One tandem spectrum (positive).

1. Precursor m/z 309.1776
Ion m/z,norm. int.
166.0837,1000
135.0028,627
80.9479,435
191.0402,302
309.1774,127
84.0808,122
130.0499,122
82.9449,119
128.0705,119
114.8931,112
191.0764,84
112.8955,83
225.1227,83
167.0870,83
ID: By mass alone: 130.0499 C5H8NO3+, 84.0808 C5H10N+. RT = 0.3 min

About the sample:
Sample origin: Homo sapiens
Acquired on: Q Exactive
Preparation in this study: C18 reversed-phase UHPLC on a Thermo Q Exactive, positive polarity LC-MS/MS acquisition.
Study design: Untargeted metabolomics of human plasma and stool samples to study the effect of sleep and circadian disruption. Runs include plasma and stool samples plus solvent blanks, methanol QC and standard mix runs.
This injection: method: C18 RP-UHPLC, positive mode, Q Exactive; material: blood plasma
Study: ONR HumanStudy
Keywords: Sleep
MassIVE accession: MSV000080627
